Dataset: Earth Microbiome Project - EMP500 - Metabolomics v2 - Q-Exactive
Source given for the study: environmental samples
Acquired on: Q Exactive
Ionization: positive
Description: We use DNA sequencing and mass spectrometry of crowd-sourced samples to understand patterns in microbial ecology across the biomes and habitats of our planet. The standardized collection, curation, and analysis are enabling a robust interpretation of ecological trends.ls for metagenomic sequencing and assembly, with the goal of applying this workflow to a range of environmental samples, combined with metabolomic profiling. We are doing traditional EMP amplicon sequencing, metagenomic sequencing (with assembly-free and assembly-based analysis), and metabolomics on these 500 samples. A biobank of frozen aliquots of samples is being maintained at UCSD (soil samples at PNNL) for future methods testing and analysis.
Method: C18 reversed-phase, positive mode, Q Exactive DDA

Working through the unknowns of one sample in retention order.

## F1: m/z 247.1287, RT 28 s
86.0965:100 [C5H12N+];72.0811:69 [C4H10N+];118.0862:30 [C5H12NO2+];84.0445:18 [C4H6NO+];247.1293:12 [precursor]
148.0603:9 [C5H10NO4+ loss of C5H9NO];184.0967:8 [C9H14NO3+ loss of CH5NO2];130.0499:8 [C5H8NO3+];144.1019:6 [C7H14NO2+];183.1127:6 [C9H15N2O2+ loss of CH2O2 + H2O]
230.1024:6 [C10H16NO5+ loss of NH3];102.0549:3;69.0702:3;84.0808:3
Which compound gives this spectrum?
Likely Val-Glu, CC(C)C(N)C(=O)NC(CCC(=O)O)C(=O)O or a close isomer (C10H18N2O5, [M+H]+). Class: Carboxylic acids and derivatives. Confidence 0.70.
Structure candidates for C10H18N2O5 [M+H]+, most likely first: Val-Glu, CC(C)C(N)C(=O)NC(CCC(=O)O)C(=O)O (70%); not listed (30%)

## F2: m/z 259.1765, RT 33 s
172.0968:100 [C8H14NO3+ loss of C3H9N3];259.1768:91 [precursor];86.0602:21 [C4H8NO+];186.1125:19 [C9H16NO3+ loss of C2H7N3];154.0863:17 [C8H12NO2+]
142.1226:17 [C8H16NO+];130.0863:17 [C6H12NO2+];84.0446:16 [C4H6NO+];130.0499:16 [C5H8NO3+];88.0870:14 [C3H10N3+]
74.0240:10 [C2H4NO2+];142.0978:8 [C6H12N3O+];156.1133:8 [C7H14N3O+];196.0967:6
Which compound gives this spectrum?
Tentative composition C11H23N4O3+. Another ion of the same compound would help confirm this. Confidence 0.68.

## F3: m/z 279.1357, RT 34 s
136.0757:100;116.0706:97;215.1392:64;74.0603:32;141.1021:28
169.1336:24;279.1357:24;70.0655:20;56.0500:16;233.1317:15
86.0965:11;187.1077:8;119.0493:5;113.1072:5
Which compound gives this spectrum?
Small ions: 169.1336 C9H17N2O+, 141.1021 C7H13N2O+, 136.0757 C8H10NO+, 116.0706 C5H10NO2+, 113.1072 C6H13N2+, 86.0965 C5H12N+, 74.0603 C3H8NO+, 70.0655 C4H8N+, 56.0500 C3H6N+. Often a marker: 136.0757 (tyrosine immonium), 70.0655 (proline immonium); isomers are possible.

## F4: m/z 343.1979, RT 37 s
86.0965:100 [C5H12N+];116.0706:81 [C5H10NO2+];228.1345:48 [C10H18N3O3+];70.0655:31 [C4H8N+];183.1128:29 [C9H15N2O2+]
196.0604:24 [C9H10NO4+];173.0922:20 [C7H13N2O3+];230.1137:17 [C9H16N3O4+];200.1393:15 [C9H18N3O2+];211.1075:13 [C10H15N2O3+]
213.0875:11 [C9H13N2O4+];72.0810:10 [C4H10N+];244.1289:8 [C10H18N3O4+ loss of C5H9NO];176.0706:8 [C10H10NO2+]
Best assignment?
[M+H]+ of C15H26N4O5; a weak lead is Leu-Asn-Pro, CC(C)CC(N)C(=O)NC(CC(N)=O)C(=O)N1CCCC1C(=O)O or something close to it. Class: Polypeptides. Confidence 0.52.
Structure candidates for C15H26N4O5 [M+H]+, most likely first: Leu-Asn-Pro, CC(C)CC(N)C(=O)NC(CC(N)=O)C(=O)N1CCCC1C(=O)O (52%); Ile-Asn-Pro, CCC(C)C(N)C(=O)NC(CC(N)=O)C(=O)N1CCCC1C(=O)O (8%); not listed (40%)

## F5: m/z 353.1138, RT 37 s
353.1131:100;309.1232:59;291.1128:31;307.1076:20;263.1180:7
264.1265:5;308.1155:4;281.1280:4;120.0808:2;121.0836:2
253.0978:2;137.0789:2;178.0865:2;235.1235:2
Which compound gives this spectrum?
Mass differences fit CO2 to 309.1232, CH2O2 to 307.1076. Ranked ion formulas (unconfirmed): C19H17N2O5+, score 0.89. Top candidate: [M+H]+ of C19H16N2O5. If C19H17N2O5+: fragment formulas: 309.1232 C18H17N2O3+, 307.1076 C18H15N2O3+, 291.1128 C18H15N2O2+, 281.1280 C17H17N2O2+, 263.1180 C17H15N2O+.

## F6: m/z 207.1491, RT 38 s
207.1495:100 [precursor];148.0757:53 [C9H10NO+ loss of C3H9N];120.0808:29 [C8H10N+ loss of C4H9NO];105.0699:22 [C8H9+];60.0813:9 [C3H10N+]
131.0492:8;147.0806:8 [C10H11O+ loss of C2H8N2];106.0652:8 [C7H8N+];161.0960:6 [C11H13O+ loss of CH6N2];119.0854:5 [C9H11+ loss of C3H8N2O]
103.0542:5 [C8H7+];165.0911:4;189.0900:3;133.1012:3
Which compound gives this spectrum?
C12H19N2O+; most likely C12H18N2O as [M+H]+. No structure assigned. Confidence 0.80.

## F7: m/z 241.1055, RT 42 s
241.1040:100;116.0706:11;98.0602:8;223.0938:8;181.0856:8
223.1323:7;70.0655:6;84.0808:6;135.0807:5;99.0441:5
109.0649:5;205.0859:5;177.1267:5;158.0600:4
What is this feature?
Mass differences fit H2O to 223.0938. Small ions: 135.0807 C9H11O+, 116.0706 C5H10NO2+, 109.0649 C7H9O+, 99.0441 C5H7O2+, 98.0602 C5H8NO+, 84.0808 C5H10N+, 70.0655 C4H8N+. Often a marker: 84.0808 (lysine or pipecolate immonium), 70.0655 (proline immonium); isomers are possible.

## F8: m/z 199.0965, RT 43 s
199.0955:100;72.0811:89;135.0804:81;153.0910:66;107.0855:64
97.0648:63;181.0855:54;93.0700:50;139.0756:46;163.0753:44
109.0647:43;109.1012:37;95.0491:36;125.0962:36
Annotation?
Mass differences fit H2O to 181.0855, CH2O2 to 153.0910, C2H4O2 to 139.0756, CH2O2 + H2O to 135.0804. Small ions: 153.0910 C9H13O2+, 139.0756 C8H11O2+, 135.0804 C9H11O+, 125.0962 C8H13O+, 109.1012 C8H13+, 109.0647 C7H9O+, 107.0855 C8H11+, 97.0648 C6H9O+, 95.0491 C6H7O+, 93.0700 C7H9+.

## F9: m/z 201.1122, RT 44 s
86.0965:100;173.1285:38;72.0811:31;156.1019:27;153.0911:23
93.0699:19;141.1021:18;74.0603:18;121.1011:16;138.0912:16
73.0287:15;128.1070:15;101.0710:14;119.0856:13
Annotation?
Small ions: 156.1019 C8H14NO2+, 153.0911 C9H13O2+, 141.1021 C7H13N2O+, 138.0912 C8H12NO+, 128.1070 C7H14NO+, 93.0699 C7H9+, 73.0287 C3H5O2+, 72.0811 C4H10N+.

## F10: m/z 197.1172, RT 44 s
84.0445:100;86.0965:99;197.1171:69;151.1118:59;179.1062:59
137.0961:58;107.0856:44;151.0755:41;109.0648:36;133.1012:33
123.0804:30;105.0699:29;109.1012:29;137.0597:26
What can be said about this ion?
Mass differences fit H2O to 179.1062, CH2O2 to 151.1118, C2H6O to 151.0755, C2H4O2 to 137.0961. Small ions: 151.1118 C10H15O+, 151.0755 C9H11O2+, 137.0961 C9H13O+, 137.0597 C8H9O2+, 123.0804 C8H11O+, 109.1012 C8H13+, 109.0648 C7H9O+, 107.0856 C8H11+, 105.0699 C8H9+, 86.0965 C5H12N+. Often a marker: 86.0965 (leucine or isoleucine immonium); isomers are possible.

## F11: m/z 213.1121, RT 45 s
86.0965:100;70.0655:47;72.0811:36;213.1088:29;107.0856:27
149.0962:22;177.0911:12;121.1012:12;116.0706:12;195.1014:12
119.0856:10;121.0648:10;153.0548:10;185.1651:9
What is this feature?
Mass differences fit H2O to 195.1014, 2 H2O to 177.0911, CH2O2 + H2O to 149.0962. Small ions: 153.0548 C8H9O3+, 149.0962 C10H13O+, 121.0648 C8H9O+, 119.0856 C9H11+, 107.0856 C8H11+, 72.0811 C4H10N+, 70.0655 C4H8N+. Often a marker: 70.0655 (proline immonium); isomers are possible.

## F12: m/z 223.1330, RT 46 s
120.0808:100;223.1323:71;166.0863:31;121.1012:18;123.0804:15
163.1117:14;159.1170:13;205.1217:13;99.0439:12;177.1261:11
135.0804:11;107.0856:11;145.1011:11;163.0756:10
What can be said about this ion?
Mass differences fit H2O to 205.1217, C2H4O2 to 163.1117, CH2O2 + H2O to 159.1170. Small ions: 166.0863 C9H12NO2+, 163.1117 C11H15O+, 159.1170 C12H15+, 135.0804 C9H11O+, 123.0804 C8H11O+, 107.0856 C8H11+, 99.0439 C5H7O2+.

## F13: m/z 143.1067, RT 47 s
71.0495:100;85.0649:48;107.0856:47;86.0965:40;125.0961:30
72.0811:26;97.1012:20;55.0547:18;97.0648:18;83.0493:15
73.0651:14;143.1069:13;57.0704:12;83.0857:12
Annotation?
Mass differences fit H2O to 125.0961, 2 H2O to 107.0856, CH2O2 to 97.1012, C2H6O to 97.0648. Small ions: 125.0961 C8H13O+, 97.1012 C7H13+, 97.0648 C6H9O+, 86.0965 C5H12N+, 85.0649 C5H9O+, 83.0857 C6H11+, 83.0493 C5H7O+, 73.0651 C4H9O+, 72.0811 C4H10N+, 71.0495 C4H7O+, 57.0704 C4H9+, 55.0547 C4H7+. Often a marker: 86.0965 (leucine or isoleucine immonium); isomers are possible.

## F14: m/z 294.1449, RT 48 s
120.0808:100 [C8H10N+];276.1344:94 [C14H18N3O3+ loss of H2O];166.0863:84 [C9H12NO2+];83.0605:69 [C4H7N2+];231.1129:50 [C13H15N2O2+ loss of CH5NO2]
84.0446:46 [C4H6NO+];277.1185:34 [C14H17N2O4+ loss of NH3];230.1288:14 [C13H16N3O+ loss of CH2O2 + H2O];101.0710:12 [C4H9N2O+];186.0914:9 [C12H12NO+]
84.0810:7 [C5H10N+];232.0963:5 [C13H14NO3+ loss of CH6N2O];259.1081:4 [C14H15N2O3+ loss of H2O + NH3];129.0660:4
Which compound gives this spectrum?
[M+H]+ of C14H19N3O4; a weak lead is Gln-Phe, NC(=O)CCC(N)C(=O)NC(Cc1ccccc1)C(=O)O or something close to it. Class: Carboxylic acids and derivatives. Confidence 0.70.
Structure candidates for C14H19N3O4 [M+H]+, most likely first: Gln-Phe, NC(=O)CCC(N)C(=O)NC(Cc1ccccc1)C(=O)O (70%); not listed (30%)

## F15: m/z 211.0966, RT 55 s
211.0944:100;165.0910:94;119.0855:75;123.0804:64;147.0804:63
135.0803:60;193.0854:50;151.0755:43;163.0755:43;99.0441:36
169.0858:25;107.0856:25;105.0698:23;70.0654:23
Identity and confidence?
Mass differences fit H2O to 193.0854, CH2O2 to 165.0910, C2H4O2 to 151.0755, CH2O2 + H2O to 147.0804. Small ions: 151.0755 C9H11O2+, 135.0803 C9H11O+, 123.0804 C8H11O+, 119.0855 C9H11+, 107.0856 C8H11+, 105.0698 C8H9+, 99.0441 C5H7O2+, 70.0654 C4H8N+. Often a marker: 70.0654 (proline immonium); isomers are possible.

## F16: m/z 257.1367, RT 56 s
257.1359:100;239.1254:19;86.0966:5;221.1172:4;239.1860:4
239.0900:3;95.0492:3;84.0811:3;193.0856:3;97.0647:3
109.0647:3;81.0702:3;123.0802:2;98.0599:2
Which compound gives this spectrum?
Mass differences fit H2O to 239.1254. Small ions: 123.0802 C8H11O+, 109.0647 C7H9O+, 98.0599 C5H8NO+, 97.0647 C6H9O+, 95.0492 C6H7O+, 86.0966 C5H12N+, 84.0811 C5H10N+, 81.0702 C6H9+. Often a marker: 86.0966 (leucine or isoleucine immonium); isomers are possible.

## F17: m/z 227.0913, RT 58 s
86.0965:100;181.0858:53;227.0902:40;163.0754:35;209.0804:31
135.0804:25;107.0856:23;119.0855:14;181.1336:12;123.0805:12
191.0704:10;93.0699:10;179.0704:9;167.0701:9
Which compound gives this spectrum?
Mass differences fit H2O to 209.0804, CH2O2 to 181.0858, CH2O2 + H2O to 163.0754. Small ions: 135.0804 C9H11O+, 123.0805 C8H11O+, 119.0855 C9H11+, 107.0856 C8H11+, 93.0699 C7H9+.

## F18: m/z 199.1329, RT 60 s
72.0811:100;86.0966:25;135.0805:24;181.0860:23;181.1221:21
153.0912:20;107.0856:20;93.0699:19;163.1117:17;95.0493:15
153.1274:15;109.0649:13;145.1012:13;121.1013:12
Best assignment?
Mass differences fit H2O to 181.1221, 2 H2O to 163.1117, CH2O2 to 153.1274, C2H6O to 153.0912. Small ions: 153.1274 C10H17O+, 153.0912 C9H13O2+, 109.0649 C7H9O+, 107.0856 C8H11+, 95.0493 C6H7O+, 93.0699 C7H9+.

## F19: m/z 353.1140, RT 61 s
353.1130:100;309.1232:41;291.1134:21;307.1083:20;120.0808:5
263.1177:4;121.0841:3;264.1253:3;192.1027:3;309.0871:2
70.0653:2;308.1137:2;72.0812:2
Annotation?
Mass differences fit CO2 to 309.1232, CH2O2 to 307.1083. Ranked ion formulas (unconfirmed): C19H17N2O5+, score 0.77. Top candidate: [M+H]+ of C19H16N2O5. If C19H17N2O5+: assigned ions: 309.1232 C18H17N2O3+, 309.0871 C17H13N2O4+, 307.1083 C18H15N2O3+, 291.1134 C18H15N2O2+, 263.1177 C17H15N2O+, 120.0808 C8H10N+, 70.0653 C4H8N+.

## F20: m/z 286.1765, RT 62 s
116.0706:100 [C5H10NO2+];173.0922:85 [C7H13N2O3+];86.0965:45 [C5H12N+];70.0655:21 [C4H8N+];286.1732:10 [precursor]
127.0864:7 [C6H11N2O+];171.1133:7 [C8H15N2O2+];143.1182:5 [C7H15N2O+];72.0812:4;84.0810:4
241.1555:3;155.0813:2;69.0703:2
Identity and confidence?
Tentative composition C13H24N3O4+. Another ion of the same compound would help confirm this. Confidence 0.80.

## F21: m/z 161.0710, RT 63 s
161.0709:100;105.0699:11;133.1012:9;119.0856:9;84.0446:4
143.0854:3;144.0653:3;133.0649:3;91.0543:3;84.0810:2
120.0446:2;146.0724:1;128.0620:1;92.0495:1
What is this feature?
C9H9N2O+; most likely C9H8N2O as [M+H]+. No structure assigned.

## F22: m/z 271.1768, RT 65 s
126.1026:100 [C6H12N3+];271.1771:29 [precursor];84.0558:10 [C3H6N3+];253.1052:2
Best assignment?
Tentative composition C12H23N4O3+. Confidence 0.54.

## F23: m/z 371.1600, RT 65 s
371.1611:100 [precursor];295.1080:60 [C17H15N2O3+ loss of C3H8O2];208.0968:49 [C11H14NO3+];150.0551:9 [C8H8NO2+];160.0756:6 [C10H10NO+]
267.1133:5 [C16H15N2O2+];72.0811:5 [C4H10N+];173.0921:4 [C7H13N2O3+];122.0601:4 [C7H8NO+];327.1347:3 [C18H19N2O4+ loss of C2H4O]
70.0655:3 [C4H8N+];171.1488:2;94.0656:2;132.0810:2
What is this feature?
Tentative composition C20H23N2O5+. Another ion of the same compound would help confirm this. Confidence 0.53.

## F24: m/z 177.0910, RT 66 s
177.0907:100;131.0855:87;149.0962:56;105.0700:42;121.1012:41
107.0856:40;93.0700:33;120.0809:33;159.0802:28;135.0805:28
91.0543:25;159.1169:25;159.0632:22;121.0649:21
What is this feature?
Mass differences fit H2O to 159.0802, CO to 149.0962, C2H2O to 135.0805, CH2O2 to 131.0855. Ranked ion formulas (unconfirmed): C11H13O2+, score 0.96. If C11H13O2+: assigned ions: 159.0802 C11H11O+, 149.0962 C10H13O+, 135.0805 C9H11O+, 131.0855 C10H11+, 121.0649 C8H9O+, 107.0856 C8H11+, 105.0700 C8H9+, 93.0700 C7H9+, 91.0543 C7H7+.

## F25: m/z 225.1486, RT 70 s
225.1462:100 [precursor];207.1013:98;107.0856:92 [C8H11+];179.1066:75 [C11H15O2+ loss of C2H6O];95.0492:69 [C6H7O+]
151.0754:65 [C9H11O2+ loss of C4H10O];207.1377:59 [C13H19O2+ loss of H2O];125.0961:57 [C8H13O+];99.0442:53 [C5H7O2+];119.0855:52 [C9H11+]
165.0910:52 [C10H13O2+ loss of C3H8O];137.0961:51 [C9H13O+ loss of C4H8O2];109.0649:50 [C7H9O+];161.0960:48 [C11H13O+ loss of C2H8O2]
What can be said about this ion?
C13H21O3+; most likely C13H20O3 as [M+H]+. No structure assigned. Confidence 0.92.

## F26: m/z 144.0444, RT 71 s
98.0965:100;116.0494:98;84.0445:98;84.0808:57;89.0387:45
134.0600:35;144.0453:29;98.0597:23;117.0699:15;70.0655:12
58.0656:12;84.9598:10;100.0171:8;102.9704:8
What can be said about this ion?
Composition C9H6NO+; not identified further.

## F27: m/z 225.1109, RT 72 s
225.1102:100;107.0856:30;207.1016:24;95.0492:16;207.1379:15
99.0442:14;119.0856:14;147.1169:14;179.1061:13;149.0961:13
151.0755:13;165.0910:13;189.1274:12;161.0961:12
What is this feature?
Mass differences fit CH2O2 to 179.1061. Small ions: 165.0910 C10H13O2+, 151.0755 C9H11O2+, 149.0961 C10H13O+, 119.0856 C9H11+, 107.0856 C8H11+, 99.0442 C5H7O2+, 95.0492 C6H7O+.

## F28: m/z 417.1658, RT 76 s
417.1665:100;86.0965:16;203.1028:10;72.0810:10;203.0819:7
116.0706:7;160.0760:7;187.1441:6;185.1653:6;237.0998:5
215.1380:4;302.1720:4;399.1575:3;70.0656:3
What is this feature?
Ranked ion formulas (unconfirmed): C21H25N2O7+, score 0.89. Top candidate: [M+H]+ of C21H24N2O7. If C21H25N2O7+: peaks explained: 203.1028 C8H15N2O4+, 203.0819 C11H11N2O2+, 187.1441 C9H19N2O2+, 160.0760 C10H10NO+, 116.0706 C5H10NO2+, 86.0965 C5H12N+, 72.0810 C4H10N+, 70.0656 C4H8N+.

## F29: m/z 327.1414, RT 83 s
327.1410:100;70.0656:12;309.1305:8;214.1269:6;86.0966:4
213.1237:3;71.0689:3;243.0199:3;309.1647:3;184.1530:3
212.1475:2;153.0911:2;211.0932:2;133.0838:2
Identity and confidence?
Mass differences fit H2O to 309.1305. Small ions: 153.0911 C9H13O2+, 86.0966 C5H12N+, 70.0656 C4H8N+. Often a marker: 86.0966 (leucine or isoleucine immonium), 70.0656 (proline immonium); isomers are possible.
